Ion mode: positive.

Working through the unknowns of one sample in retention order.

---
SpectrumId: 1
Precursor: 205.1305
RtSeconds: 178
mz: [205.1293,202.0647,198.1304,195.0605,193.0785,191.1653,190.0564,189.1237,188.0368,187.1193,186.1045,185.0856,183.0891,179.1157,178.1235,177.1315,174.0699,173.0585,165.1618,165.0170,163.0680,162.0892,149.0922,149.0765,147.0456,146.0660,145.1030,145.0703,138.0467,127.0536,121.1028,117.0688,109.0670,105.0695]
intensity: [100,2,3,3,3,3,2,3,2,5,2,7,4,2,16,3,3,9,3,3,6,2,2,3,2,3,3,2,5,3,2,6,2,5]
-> The ion is C10H18N2NaO+. This scan alone may not settle the call.

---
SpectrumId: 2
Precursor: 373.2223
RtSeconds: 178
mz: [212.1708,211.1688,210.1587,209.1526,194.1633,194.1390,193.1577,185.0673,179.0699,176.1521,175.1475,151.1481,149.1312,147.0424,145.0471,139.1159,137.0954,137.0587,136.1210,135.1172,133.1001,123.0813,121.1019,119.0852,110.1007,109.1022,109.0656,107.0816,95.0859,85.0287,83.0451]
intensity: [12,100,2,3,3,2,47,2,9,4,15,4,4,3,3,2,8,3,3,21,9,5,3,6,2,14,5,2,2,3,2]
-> Assigned ions: 211.1688 C13H23O2+, 193.1577 C13H21O+, 175.1475 C13H19+, 135.1172 C10H15+. Tentatively CC1=C(CCC(C)OC2OC(CO)C(O)C(O)C2O)C(C)(C)CC(=O)C1 or a related isomer (C19H32O7, [M+H]+). Class: Fatty Acyls. Confidence 0.55.
Structure candidates for C19H32O7 [M+H]+, most likely first: 0.55 CC1=C(CCC(C)OC2OC(CO)C(O)C(O)C2O)C(C)(C)CC(=O)C1; 0.45 other

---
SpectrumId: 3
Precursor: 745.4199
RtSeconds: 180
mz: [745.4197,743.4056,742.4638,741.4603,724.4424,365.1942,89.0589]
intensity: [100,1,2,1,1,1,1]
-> Best ion formula, uncertain: C32H66NaO17+. This scan alone may not settle the call.

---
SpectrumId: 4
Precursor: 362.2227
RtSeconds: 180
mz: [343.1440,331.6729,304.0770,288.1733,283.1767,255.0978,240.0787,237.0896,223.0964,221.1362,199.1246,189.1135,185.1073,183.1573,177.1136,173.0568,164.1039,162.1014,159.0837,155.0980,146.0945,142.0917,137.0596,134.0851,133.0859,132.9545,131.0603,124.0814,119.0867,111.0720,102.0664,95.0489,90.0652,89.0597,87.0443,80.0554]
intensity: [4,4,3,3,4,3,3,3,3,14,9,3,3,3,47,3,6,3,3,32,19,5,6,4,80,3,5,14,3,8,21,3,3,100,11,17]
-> Small ions: 133.0859 C6H13O3+, 89.0597 C4H9O2+, 87.0443 C4H7O2+.

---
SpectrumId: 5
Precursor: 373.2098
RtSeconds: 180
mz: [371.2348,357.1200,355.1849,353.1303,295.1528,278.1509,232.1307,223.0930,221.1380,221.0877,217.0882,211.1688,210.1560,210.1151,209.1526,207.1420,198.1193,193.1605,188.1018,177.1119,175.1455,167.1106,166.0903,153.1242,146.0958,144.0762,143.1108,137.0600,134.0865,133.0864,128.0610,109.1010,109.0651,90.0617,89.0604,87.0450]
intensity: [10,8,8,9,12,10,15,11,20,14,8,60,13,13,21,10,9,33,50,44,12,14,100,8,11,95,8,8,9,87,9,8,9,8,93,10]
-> Small ions: 146.0958 C10H12N+, 144.0762 C5H10N3O2+, 137.0600 C8H9O2+, 109.1010 C8H13+, 109.0651 C7H9O+.

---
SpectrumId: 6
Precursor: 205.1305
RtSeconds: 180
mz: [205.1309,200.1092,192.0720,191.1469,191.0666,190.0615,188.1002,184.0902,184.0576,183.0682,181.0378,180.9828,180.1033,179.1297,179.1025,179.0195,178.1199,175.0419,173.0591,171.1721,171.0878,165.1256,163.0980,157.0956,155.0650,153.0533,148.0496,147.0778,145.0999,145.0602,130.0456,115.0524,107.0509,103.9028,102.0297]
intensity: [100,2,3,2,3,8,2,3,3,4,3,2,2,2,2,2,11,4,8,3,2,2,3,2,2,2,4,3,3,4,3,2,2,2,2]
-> The ion is C10H18N2NaO+. This scan alone may not settle the call.

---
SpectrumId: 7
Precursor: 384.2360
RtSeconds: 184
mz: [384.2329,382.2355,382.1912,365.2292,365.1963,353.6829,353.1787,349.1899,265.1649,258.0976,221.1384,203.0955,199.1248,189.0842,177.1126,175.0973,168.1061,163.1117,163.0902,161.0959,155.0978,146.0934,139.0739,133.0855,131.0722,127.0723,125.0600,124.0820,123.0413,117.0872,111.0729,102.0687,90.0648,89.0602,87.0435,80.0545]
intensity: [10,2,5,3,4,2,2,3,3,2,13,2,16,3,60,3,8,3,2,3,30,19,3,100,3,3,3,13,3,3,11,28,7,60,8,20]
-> Best ion formula, uncertain: C20H34NO6+. This scan alone may not settle the call. Confidence 0.85.

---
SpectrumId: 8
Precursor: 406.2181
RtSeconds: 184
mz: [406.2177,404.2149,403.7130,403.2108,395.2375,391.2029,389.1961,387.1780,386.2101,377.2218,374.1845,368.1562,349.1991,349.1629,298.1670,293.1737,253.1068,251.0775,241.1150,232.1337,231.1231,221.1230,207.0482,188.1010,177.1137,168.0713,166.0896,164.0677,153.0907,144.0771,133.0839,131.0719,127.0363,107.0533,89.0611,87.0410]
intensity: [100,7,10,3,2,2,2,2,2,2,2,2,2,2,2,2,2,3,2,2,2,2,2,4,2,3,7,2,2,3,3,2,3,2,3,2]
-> Best ion formula, uncertain: C20H33NNaO6+. This ion alone may not settle the call.

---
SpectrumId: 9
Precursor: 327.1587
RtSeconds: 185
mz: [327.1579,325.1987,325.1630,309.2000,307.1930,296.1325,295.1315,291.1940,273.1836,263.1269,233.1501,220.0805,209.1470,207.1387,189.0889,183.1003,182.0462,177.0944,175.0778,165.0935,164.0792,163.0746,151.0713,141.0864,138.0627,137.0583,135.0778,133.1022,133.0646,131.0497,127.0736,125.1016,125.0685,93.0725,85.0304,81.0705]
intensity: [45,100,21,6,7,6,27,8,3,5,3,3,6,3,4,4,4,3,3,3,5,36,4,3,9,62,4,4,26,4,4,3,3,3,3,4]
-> The ion is C20H23O4+. This scan alone may not settle the call.

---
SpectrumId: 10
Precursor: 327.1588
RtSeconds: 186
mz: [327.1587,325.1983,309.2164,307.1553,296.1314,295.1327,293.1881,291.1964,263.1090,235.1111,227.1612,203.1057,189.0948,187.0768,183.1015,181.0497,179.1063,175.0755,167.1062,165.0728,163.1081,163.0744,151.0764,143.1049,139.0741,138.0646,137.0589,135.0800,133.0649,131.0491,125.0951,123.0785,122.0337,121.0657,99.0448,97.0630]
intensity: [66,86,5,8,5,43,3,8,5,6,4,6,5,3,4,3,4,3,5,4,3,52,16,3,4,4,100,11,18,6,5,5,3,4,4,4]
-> Assigned ions: 163.0744 C10H11O2+, 137.0589 C8H9O2+. Tentatively Secoisolariciresinol, COc1cc(CC(CO)C(CO)Cc2ccc(O)c(OC)c2)ccc1O (C20H26O6, [M+H-2H2O]+). Confidence 0.62.
Structure candidates, most likely first: 0.62 Secoisolariciresinol, COc1cc(CC(CO)C(CO)Cc2ccc(O)c(OC)c2)ccc1O as [M+H-2H2O]+; 0.05 3,4-Divanillyltetrahydrofuran, COc1cc(CC2COCC2Cc2ccc(O)c(OC)c2)ccc1O as [M+H-H2O]+; 0.04 CC=Cc1cc(OC)c2c(c1)C(C)C(c1ccc(O)c(OC)c1)O2 as [M+H]+; 0.29 other

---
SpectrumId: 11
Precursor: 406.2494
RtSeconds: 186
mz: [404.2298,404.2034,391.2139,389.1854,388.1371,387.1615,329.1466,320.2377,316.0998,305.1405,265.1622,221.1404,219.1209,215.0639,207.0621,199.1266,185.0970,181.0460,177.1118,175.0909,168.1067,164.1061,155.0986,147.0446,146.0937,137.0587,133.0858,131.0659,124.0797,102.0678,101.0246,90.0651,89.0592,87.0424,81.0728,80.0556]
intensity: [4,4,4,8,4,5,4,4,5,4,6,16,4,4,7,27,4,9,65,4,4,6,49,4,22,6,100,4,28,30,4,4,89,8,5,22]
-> Small ions: 133.0858 C6H13O3+, 89.0592 C4H9O2+.

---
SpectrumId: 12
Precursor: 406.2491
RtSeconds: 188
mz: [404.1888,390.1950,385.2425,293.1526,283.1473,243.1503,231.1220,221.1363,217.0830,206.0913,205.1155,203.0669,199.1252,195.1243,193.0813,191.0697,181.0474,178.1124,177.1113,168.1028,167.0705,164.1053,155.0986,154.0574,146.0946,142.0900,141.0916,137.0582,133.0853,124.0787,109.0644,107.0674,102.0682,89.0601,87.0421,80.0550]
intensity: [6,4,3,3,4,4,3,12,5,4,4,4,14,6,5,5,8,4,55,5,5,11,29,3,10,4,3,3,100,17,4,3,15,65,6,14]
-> Small ions: 167.0705 C9H11O3+, 89.0601 C4H9O2+.

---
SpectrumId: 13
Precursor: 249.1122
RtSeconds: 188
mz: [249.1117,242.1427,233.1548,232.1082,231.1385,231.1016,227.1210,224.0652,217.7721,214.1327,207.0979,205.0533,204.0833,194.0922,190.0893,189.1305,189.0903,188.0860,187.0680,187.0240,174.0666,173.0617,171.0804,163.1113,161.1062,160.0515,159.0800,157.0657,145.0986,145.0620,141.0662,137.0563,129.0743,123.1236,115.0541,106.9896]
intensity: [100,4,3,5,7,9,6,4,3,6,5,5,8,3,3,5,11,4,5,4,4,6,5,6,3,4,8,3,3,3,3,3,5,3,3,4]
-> Fragment formulas: 231.1016 C14H15O3+, 189.0903 C12H13O2+, 171.0804 C12H11O+, 163.1113 C11H15O+, 159.0800 C11H11O+, 115.0541 C9H7+. The ion is C14H17O4+.

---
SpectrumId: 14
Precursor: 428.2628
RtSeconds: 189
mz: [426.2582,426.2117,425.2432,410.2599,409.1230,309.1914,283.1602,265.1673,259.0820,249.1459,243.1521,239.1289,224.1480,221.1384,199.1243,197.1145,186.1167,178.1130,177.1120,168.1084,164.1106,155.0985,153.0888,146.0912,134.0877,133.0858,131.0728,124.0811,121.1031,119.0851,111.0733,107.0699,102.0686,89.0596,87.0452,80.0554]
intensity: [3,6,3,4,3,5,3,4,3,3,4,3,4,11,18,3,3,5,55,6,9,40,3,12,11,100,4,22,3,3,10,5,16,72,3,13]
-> Best ion formula, uncertain: C22H38NO7+. This scan alone may not settle the call. Confidence 0.81.

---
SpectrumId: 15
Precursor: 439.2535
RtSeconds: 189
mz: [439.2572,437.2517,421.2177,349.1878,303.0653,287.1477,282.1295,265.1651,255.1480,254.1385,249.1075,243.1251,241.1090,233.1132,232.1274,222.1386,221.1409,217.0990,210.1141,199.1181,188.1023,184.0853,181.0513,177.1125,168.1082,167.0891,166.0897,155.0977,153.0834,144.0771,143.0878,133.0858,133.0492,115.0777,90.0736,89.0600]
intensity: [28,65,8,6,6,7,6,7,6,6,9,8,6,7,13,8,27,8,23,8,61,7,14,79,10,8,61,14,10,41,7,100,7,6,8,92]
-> Small ions: 133.0858 C6H13O3+, 89.0600 C4H9O2+.

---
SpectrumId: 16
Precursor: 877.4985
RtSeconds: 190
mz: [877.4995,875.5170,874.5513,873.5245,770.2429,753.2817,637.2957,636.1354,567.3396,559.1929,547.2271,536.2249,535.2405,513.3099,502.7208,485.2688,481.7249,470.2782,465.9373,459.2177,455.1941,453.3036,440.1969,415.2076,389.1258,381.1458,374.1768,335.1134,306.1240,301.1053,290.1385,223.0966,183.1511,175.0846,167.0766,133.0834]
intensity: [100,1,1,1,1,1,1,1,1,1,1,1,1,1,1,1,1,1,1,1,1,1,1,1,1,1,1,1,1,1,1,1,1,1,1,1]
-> Best ion formula, uncertain: C38H78NaO20+. This ion alone may not settle the call.
